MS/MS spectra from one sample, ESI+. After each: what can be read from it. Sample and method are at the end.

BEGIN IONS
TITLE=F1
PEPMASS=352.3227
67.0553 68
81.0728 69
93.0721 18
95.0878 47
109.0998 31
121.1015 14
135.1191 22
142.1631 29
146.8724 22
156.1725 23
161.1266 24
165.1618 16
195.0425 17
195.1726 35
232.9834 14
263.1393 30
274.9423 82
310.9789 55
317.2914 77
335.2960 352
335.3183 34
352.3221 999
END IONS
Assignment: Ion formula probably C22H42NO2+. This scan alone may not settle the call. Estimated probability 0.78. Retention time: 124 s.
Peaks: 352.3221 precursor; 335.2960 C22H39O2+; 67.0553 C5H7+

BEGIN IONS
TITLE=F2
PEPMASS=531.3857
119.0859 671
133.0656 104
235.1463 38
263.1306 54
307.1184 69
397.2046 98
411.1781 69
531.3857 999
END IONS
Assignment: Ion C27H56NaO8+, likely [M+Na]+ of C27H56O8; structure open. Another ion of the same compound would help confirm this. Estimated probability 0.84. Retention time: 128 s.
Peaks: 531.3857 precursor; 133.0656 C9H9O+; 119.0859 C9H11+

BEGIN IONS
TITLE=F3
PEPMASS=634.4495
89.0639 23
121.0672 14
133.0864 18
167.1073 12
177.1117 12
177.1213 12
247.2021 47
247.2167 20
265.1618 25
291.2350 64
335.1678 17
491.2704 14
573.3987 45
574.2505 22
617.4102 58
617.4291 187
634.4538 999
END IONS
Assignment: [M+NH4]+ of C33H60O10, probably Nonoxynol-9, CCCCCCCCCc1ccc(OCCOCCOCCOCCOCCOCCOCCOCCOCCO)cc1. Likely class: Phenol ethers. Estimated probability 0.83. Retention time: 85 s.
Possible structures for C33H60O10 [M+NH4]+ (probability): Nonoxynol-9, CCCCCCCCCc1ccc(OCCOCCOCCOCCOCCOCCOCCOCCOCCO)cc1 (83%); CCCCCCCCCc1ccccc1OCCOCCOCCOCCOCCOCCOCCOCCOCCO (4%); CCC(C)CC(C)(CC)c1ccc(OCCOCCOCCOCCOCCOCCOCCOCCOCCO)cc1 (3%); not listed (10%)
Peaks: 634.4538 precursor; 617.4291 C33H61O10+; 573.3987 C31H57O9+; 291.2350 C19H31O2+; 265.1618 C19H21O+; 177.1117 C8H17O4+; 167.1073 C10H15O2+; 133.0864 C6H13O3+

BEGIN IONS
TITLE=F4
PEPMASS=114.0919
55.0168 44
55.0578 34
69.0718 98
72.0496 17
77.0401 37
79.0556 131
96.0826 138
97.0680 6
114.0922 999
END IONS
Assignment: Neutral losses: H2O to 96.0826, H2O + NH3 to 79.0556, CH3NO to 69.0718. Low-mass fragments fit 55.0168 C3H3O+. Retention time: 275 s.

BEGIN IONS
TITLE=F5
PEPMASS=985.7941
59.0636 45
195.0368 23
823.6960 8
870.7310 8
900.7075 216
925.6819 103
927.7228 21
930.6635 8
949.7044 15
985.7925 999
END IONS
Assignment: Ion formula probably C63H105N2O6+. Another ion of the same compound would help confirm this. Estimated probability 0.80. Retention time: 602 s.
Peaks: 985.7925 precursor; 927.7228 C59H95N2O6+; 900.7075 C58H94NO6+

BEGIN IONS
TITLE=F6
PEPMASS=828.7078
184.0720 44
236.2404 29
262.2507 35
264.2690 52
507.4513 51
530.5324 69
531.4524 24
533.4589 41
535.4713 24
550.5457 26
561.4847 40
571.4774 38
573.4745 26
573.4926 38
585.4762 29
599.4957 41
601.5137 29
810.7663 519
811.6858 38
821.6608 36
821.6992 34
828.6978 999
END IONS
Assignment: Ion formula probably C52H94NO6+. Retention time: 586 s.

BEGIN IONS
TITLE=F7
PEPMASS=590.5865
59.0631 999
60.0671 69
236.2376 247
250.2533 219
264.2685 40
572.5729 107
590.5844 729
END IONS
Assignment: Ion formula probably C39H76NO2+. Retention time: 499 s.

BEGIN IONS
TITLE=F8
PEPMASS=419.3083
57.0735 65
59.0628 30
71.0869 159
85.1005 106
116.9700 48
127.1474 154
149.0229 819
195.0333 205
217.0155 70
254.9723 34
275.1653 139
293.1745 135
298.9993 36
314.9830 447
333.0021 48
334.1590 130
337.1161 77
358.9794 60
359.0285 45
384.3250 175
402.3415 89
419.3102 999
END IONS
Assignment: Low-mass fragments fit 127.1474 C9H19+, 85.1005 C6H13+, 71.0869 C5H11+. Retention time: 757 s.

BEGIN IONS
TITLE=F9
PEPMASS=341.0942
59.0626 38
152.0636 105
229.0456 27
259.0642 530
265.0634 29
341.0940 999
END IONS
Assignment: Tentative formulas, best first: C18H17N2O3S+, score 0.73. If right, neutral C18H16N2O3S, [M+H]+. Retention time: 1062 s.

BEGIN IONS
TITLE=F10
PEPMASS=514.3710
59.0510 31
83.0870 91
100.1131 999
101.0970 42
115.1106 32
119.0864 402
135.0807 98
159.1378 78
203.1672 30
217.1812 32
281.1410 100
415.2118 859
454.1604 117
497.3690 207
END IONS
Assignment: Low-mass fragments fit 119.0864 C9H11+, 100.1131 C6H14N+, 83.0870 C6H11+. Retention time: 48 s.

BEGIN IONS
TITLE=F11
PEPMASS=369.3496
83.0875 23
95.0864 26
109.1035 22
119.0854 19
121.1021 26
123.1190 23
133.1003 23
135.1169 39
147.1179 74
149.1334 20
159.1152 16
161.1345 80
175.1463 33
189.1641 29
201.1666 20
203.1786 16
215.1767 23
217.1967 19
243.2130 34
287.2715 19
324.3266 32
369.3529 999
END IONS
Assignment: Tentatively Cholesterol, CC(C)CCCC(C)C1CCC2C3CC=C4CC(O)CCC4(C)C3CCC12C (C27H46O, [M+H-H2O]+). Likely class: Steroids and steroid derivatives. Estimated probability 0.58. Retention time: 378 s.
Possible structures for C27H46O [M+H-H2O]+ (probability): Cholesterol, CC(C)CCCC(C)C1CCC2C3CC=C4CC(O)CCC4(C)C3CCC12C (58%); not listed (42%)
Peaks: 369.3529 precursor; 243.2130 C18H27+; 217.1967 C16H25+; 203.1786 C15H23+; 189.1641 C14H21+; 149.1334 C11H17+; 147.1179 C11H15+; 135.1169 C10H15+; 121.1021 C9H13+; 119.0854 C9H11+; 95.0864 C7H11+

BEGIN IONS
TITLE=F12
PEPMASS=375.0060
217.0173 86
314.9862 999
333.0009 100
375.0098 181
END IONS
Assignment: Likely inorganic or metal-containing ion. Estimated probability 0.80. Retention time: 1068 s.

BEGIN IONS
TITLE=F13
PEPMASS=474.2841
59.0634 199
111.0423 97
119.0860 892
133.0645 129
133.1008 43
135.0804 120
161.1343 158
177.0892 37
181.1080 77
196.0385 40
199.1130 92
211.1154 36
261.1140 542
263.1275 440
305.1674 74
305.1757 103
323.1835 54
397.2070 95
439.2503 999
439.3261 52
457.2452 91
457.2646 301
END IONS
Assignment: Ion formula probably C27H40NO6+. Estimated probability 0.61. Retention time: 66 s.
Peaks: 439.2503 C27H35O5+; 305.1757 C18H25O4+; 263.1275 C15H19O4+; 261.1140 C15H17O4+; 199.1130 C14H15O+; 181.1080 C7H17O5+; 161.1343 C12H17+; 135.0804 C9H11O+; 133.1008 C10H13+; 133.0645 C9H9O+; 119.0860 C9H11+

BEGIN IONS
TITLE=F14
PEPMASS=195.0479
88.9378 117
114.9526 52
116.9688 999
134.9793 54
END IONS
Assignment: Likely inorganic or metal-containing ion. Estimated probability 0.80. Retention time: 667 s.

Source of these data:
Organism: Homo sapiens
Method: positive mode
Material: serum
Treatment: aromatase inhibitor therapy
Clinical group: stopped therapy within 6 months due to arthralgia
Time: 3 months
Data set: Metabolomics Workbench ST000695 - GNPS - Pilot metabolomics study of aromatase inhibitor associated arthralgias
